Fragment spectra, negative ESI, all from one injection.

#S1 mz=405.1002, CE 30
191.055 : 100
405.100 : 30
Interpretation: Ion formula probably C14H22NaO12-. Another ion of the same compound would help confirm this. Retention time: 10.4 min.
Peak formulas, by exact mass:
- m/z 191.055 C7H11O6-
- m/z 405.100 C14H22NaO12- (precursor)

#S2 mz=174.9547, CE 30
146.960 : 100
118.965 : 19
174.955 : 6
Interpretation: Reads as inorganic or metal-containing ion. This scan alone may not settle the call. Retention time: 10.3 min.

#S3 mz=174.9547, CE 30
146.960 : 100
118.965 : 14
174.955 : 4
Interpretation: Reads as inorganic or metal-containing ion. Retention time: 10.1 min.

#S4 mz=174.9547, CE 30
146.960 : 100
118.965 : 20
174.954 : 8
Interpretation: Probably not a sample metabolite as such: calcium adduct ion, CaC3H3O6-. Retention time: 10.4 min.

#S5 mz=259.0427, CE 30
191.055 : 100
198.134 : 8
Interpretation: Tentatively Quinic acid, O=C(O)C1(O)CC(O)C(O)C(O)C1 (C7H12O6, [M-H+HCOONa]-). Another ion of the same compound would help confirm this. Retention time: 10.4 min.
Peak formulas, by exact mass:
- m/z 191.055 C7H11O6- (loss of CHNaO2)

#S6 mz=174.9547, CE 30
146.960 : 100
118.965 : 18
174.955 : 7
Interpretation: Reads as inorganic or metal-containing ion. This scan alone may not settle the call. Retention time: 10.2 min.

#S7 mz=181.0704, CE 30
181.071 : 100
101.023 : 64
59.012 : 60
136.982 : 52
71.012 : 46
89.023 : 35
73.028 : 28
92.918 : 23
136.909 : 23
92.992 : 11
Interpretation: [M-H]- of C6H14O6; a weak lead is Mannitol, OCC(O)C(O)C(O)C(O)CO or something close to it. Class: Organooxygen compounds. Retention time: 10.4 min.
Peak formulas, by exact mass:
- m/z 59.012 C2H3O2- (loss of C4H10O4)
- m/z 71.012 C3H3O2- (loss of C3H10O4)
- m/z 73.028 C3H5O2- (loss of C3H8O4)
- m/z 89.023 C3H5O3- (loss of C3H8O3)
- m/z 101.023 C4H5O3- (loss of C2H8O3)
- m/z 181.071 C6H13O6- (precursor)
Possible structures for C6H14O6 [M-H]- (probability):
- Mannitol, OCC(O)C(O)C(O)C(O)CO 0.57
- none of these 0.43

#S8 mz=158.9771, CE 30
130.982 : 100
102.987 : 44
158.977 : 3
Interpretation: Probably not a sample metabolite as such: magnesium adduct ion, MgC3H3O6-. Retention time: 10.2 min.

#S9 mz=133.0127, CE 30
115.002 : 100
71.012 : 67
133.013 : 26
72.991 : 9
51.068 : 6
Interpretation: Likely Malic acid, O=C(O)CC(O)C(=O)O or a close isomer (C4H6O5, [M-H]-). Retention time: 10.4 min.
Peak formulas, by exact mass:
- m/z 71.012 C3H3O2- (loss of CH2O3)
- m/z 72.991 C2HO3- (loss of C2H4O2)
- m/z 115.002 C4H3O4- (loss of H2O)
- m/z 133.013 C4H5O5- (precursor)
Possible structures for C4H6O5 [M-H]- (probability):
- Malic acid, O=C(O)CC(O)C(=O)O 0.42
- 2,3-dihydroxy-4-oxobutanoic acid, O=CC(O)C(O)C(=O)O 0.09
- 2,4,4-trihydroxybut-3-enoic acid, O=C(O)C(O)C=C(O)O 0.08
- 3,4,4-trihydroxybut-2-enoic acid, O=C(O)C=C(O)C(O)O 0.04
- none of these 0.37

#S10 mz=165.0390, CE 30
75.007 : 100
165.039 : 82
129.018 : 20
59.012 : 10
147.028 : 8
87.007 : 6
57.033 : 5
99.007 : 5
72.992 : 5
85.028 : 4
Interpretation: [M-H]- of C5H10O6, probably Xylonic acid, O=C(O)C(O)C(O)C(O)CO. Class: Organooxygen compounds. Retention time: 10.3 min.
Peak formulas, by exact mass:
- m/z 57.033 C3H5O- (loss of C2H4O5)
- m/z 59.012 C2H3O2- acetate or sugar cross-ring ion
- m/z 72.992 C2HO3- (loss of C3H8O3)
- m/z 75.007 C2H3O3- (loss of C3H6O3)
- m/z 85.028 C4H5O2- (loss of CH4O4)
- m/z 87.007 C3H3O3- (loss of C2H6O3)
- m/z 99.007 C4H3O3- (loss of CH6O3)
- m/z 129.018 C5H5O4- (loss of 2 H2O)
- m/z 147.028 C5H7O5- (loss of H2O)
- m/z 165.039 C5H9O6- (precursor)
Possible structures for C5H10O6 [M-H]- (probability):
- Xylonic acid, O=C(O)C(O)C(O)C(O)CO 0.78
- none of these 0.22

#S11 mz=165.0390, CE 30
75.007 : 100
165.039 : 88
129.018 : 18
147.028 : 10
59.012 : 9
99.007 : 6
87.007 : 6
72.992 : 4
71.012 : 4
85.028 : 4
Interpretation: [M-H]- of C5H10O6, probably Xylonic acid, O=C(O)C(O)C(O)C(O)CO. Class: Organooxygen compounds. Retention time: 10.3 min.
Peak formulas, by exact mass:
- m/z 59.012 C2H3O2- acetate or sugar cross-ring ion
- m/z 71.012 C3H3O2- (loss of C2H6O4)
- m/z 72.992 C2HO3- (loss of C3H8O3)
- m/z 75.007 C2H3O3- (loss of C3H6O3)
- m/z 85.028 C4H5O2- (loss of CH4O4)
- m/z 87.007 C3H3O3- (loss of C2H6O3)
- m/z 99.007 C4H3O3- (loss of CH6O3)
- m/z 129.018 C5H5O4- (loss of 2 H2O)
- m/z 147.028 C5H7O5- (loss of H2O)
- m/z 165.039 C5H9O6- (precursor)
Possible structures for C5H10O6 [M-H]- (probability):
- Xylonic acid, O=C(O)C(O)C(O)C(O)CO 0.79
- none of these 0.21

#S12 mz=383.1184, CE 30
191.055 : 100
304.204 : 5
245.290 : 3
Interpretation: Ion formula probably C14H23O12-. This scan alone may not settle the call. Retention time: 10.4 min.
Peak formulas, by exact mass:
- m/z 191.055 C7H11O6- (loss of C7H12O6)

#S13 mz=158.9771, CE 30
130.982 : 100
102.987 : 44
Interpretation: Probably not a sample metabolite as such: magnesium adduct ion, MgC3H3O6-. Retention time: 10.3 min.

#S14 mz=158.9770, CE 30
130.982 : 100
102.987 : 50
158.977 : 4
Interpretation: Probably not a sample metabolite as such: magnesium adduct ion, MgC3H3O6-. Retention time: 10.4 min.

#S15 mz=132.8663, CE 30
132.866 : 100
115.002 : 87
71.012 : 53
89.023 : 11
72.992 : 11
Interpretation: No confident formula. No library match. The spectrum may be mixed. Retention time: 10.2 min.

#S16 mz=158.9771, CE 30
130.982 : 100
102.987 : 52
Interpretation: Probably not a sample metabolite as such: magnesium adduct ion, MgC3H3O6-. Retention time: 10.4 min.

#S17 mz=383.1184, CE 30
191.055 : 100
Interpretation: Ion formula probably C14H23O12-. This scan alone may not settle the call. Retention time: 10.4 min.
Peak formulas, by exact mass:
- m/z 191.055 C7H11O6- (loss of C7H12O6)

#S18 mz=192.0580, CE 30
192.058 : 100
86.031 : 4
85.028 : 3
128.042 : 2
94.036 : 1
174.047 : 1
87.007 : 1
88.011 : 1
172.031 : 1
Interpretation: Ion formula C7H11O6-; adduct and structure open. The selected precursor is its M+1 isotope peak. Retention time: 10.2 min.

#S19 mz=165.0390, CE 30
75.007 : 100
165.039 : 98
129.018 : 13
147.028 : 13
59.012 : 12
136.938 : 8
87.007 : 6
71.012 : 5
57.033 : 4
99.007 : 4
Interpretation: [M-H]- of C5H10O6, probably Xylonic acid, O=C(O)C(O)C(O)C(O)CO. Class: Organooxygen compounds. Retention time: 10.1 min.
Peak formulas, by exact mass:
- m/z 57.033 C3H5O- (loss of C2H4O5)
- m/z 59.012 C2H3O2- acetate or sugar cross-ring ion
- m/z 71.012 C3H3O2- (loss of C2H6O4)
- m/z 75.007 C2H3O3- (loss of C3H6O3)
- m/z 87.007 C3H3O3- (loss of C2H6O3)
- m/z 129.018 C5H5O4- (loss of 2 H2O)
- m/z 147.028 C5H7O5- (loss of H2O)
- m/z 165.039 C5H9O6- (precursor)
Possible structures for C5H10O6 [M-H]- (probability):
- Xylonic acid, O=C(O)C(O)C(O)C(O)CO 0.78
- none of these 0.22

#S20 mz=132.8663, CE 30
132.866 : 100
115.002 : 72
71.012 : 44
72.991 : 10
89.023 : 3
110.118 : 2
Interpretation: No confident formula. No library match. The spectrum may be mixed. Retention time: 10.4 min.

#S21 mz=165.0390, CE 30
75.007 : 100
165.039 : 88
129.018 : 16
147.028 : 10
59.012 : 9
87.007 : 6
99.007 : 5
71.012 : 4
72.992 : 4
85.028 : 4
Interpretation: [M-H]- of C5H10O6, probably Xylonic acid, O=C(O)C(O)C(O)C(O)CO. Class: Organooxygen compounds. Retention time: 10.2 min.
Peak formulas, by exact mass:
- m/z 59.012 C2H3O2- acetate or sugar cross-ring ion
- m/z 71.012 C3H3O2- (loss of C2H6O4)
- m/z 75.007 C2H3O3- (loss of C3H6O3)
- m/z 87.007 C3H3O3- (loss of C2H6O3)
- m/z 99.007 C4H3O3- (loss of CH6O3)
- m/z 129.018 C5H5O4- (loss of 2 H2O)
- m/z 147.028 C5H7O5- (loss of H2O)
- m/z 165.039 C5H9O6- (precursor)
Possible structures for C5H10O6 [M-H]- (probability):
- Xylonic acid, O=C(O)C(O)C(O)C(O)CO 0.78
- none of these 0.22

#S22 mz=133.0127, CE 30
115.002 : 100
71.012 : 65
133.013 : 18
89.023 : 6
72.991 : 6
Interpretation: Likely Malic acid, O=C(O)CC(O)C(=O)O or a close isomer (C4H6O5, [M-H]-). Retention time: 10.2 min.
Peak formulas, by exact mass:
- m/z 71.012 C3H3O2- (loss of CH2O3)
- m/z 72.991 C2HO3- (loss of C2H4O2)
- m/z 89.023 C3H5O3- (loss of CO2)
- m/z 115.002 C4H3O4- (loss of H2O)
- m/z 133.013 C4H5O5- (precursor)
Possible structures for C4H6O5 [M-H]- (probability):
- Malic acid, O=C(O)CC(O)C(=O)O 0.42
- 2,3-dihydroxy-4-oxobutanoic acid, O=CC(O)C(O)C(=O)O 0.09
- 2,4,4-trihydroxybut-3-enoic acid, O=C(O)C(O)C=C(O)O 0.08
- 3,4,4-trihydroxybut-2-enoic acid, O=C(O)C=C(O)C(O)O 0.04
- none of these 0.37

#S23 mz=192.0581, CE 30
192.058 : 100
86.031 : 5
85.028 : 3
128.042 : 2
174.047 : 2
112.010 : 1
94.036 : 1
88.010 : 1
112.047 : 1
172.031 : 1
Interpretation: Ion formula C7H11O6-; adduct and structure open. The selected precursor is its M+1 isotope peak. Retention time: 10.3 min.

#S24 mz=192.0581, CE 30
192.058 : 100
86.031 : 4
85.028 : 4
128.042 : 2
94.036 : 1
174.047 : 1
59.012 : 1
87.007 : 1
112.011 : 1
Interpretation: Ion formula C7H11O6-; adduct and structure open. The selected precursor is its M+1 isotope peak. Retention time: 10.4 min.

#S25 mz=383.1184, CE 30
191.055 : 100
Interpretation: Ion formula probably C14H23O12-. This scan alone may not settle the call. Retention time: 10.2 min.
Peak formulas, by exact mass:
- m/z 191.055 C7H11O6- (loss of C7H12O6)

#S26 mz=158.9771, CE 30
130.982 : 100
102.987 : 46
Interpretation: Probably not a sample metabolite as such: magnesium adduct ion, MgC3H3O6-. Retention time: 10.1 min.

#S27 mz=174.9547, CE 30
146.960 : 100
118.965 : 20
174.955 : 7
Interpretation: Probably not a sample metabolite as such: calcium adduct ion, CaC3H3O6-. Retention time: 10.3 min.

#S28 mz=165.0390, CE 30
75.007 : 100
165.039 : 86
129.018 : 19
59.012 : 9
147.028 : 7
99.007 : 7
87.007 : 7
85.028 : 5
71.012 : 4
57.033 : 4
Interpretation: [M-H]- of C5H10O6, probably Xylonic acid, O=C(O)C(O)C(O)C(O)CO. Class: Organooxygen compounds. Retention time: 10.4 min.
Peak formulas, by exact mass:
- m/z 57.033 C3H5O- (loss of C2H4O5)
- m/z 59.012 C2H3O2- acetate or sugar cross-ring ion
- m/z 71.012 C3H3O2- (loss of C2H6O4)
- m/z 75.007 C2H3O3- (loss of C3H6O3)
- m/z 85.028 C4H5O2- (loss of CH4O4)
- m/z 87.007 C3H3O3- (loss of C2H6O3)
- m/z 99.007 C4H3O3- (loss of CH6O3)
- m/z 129.018 C5H5O4- (loss of 2 H2O)
- m/z 147.028 C5H7O5- (loss of H2O)
- m/z 165.039 C5H9O6- (precursor)
Possible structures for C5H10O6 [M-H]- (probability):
- Xylonic acid, O=C(O)C(O)C(O)C(O)CO 0.78
- none of these 0.22

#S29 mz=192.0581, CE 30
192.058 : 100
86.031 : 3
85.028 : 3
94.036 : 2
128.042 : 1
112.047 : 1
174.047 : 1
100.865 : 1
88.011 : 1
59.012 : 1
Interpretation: Ion formula probably C7H11O6-. The selected precursor is its M+1 isotope peak. Retention time: 10.1 min.

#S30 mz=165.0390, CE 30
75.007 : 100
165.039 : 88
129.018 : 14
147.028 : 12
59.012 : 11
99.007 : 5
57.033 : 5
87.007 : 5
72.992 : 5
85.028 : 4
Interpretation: [M-H]- of C5H10O6, probably Xylonic acid, O=C(O)C(O)C(O)C(O)CO. Retention time: 10.2 min.
Peak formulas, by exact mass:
- m/z 57.033 C3H5O- (loss of C2H4O5)
- m/z 59.012 C2H3O2- acetate or sugar cross-ring ion
- m/z 72.992 C2HO3- (loss of C3H8O3)
- m/z 75.007 C2H3O3- (loss of C3H6O3)
- m/z 87.007 C3H3O3- (loss of C2H6O3)
- m/z 99.007 C4H3O3- (loss of CH6O3)
- m/z 129.018 C5H5O4- (loss of 2 H2O)
- m/z 147.028 C5H7O5- (loss of H2O)
- m/z 165.039 C5H9O6- (precursor)
Possible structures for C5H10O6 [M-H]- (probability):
- Xylonic acid, O=C(O)C(O)C(O)C(O)CO 0.78
- none of these 0.22

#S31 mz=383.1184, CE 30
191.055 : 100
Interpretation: Ion formula probably C14H23O12-. This scan alone may not settle the call. Retention time: 10.3 min.
Peak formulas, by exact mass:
- m/z 191.055 C7H11O6- (loss of C7H12O6)

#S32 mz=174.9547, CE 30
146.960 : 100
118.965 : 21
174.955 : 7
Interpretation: Probably not a sample metabolite as such: calcium adduct ion, CaC3H3O6-. Retention time: 10.2 min.

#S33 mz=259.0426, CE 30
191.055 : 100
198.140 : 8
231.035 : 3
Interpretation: Tentatively Quinic acid, O=C(O)C1(O)CC(O)C(O)C(O)C1 (C7H12O6, [M-H+HCOONa]-). Another ion of the same compound would help confirm this. Retention time: 10.3 min.
Peak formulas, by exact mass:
- m/z 191.055 C7H11O6- (loss of CHNaO2)

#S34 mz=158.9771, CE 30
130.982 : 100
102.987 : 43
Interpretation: Probably not a sample metabolite as such: magnesium adduct ion, MgC3H3O6-. Retention time: 10.3 min.

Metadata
Organism or sample type: Homo sapiens
Instrument: Thermo Q Exactive Plus Orbitrap
Material: jejunum lumen supernatant
Method: HILIC, negative mode
Time: time point 7
Sample metadata: factor: Time point 7
Project: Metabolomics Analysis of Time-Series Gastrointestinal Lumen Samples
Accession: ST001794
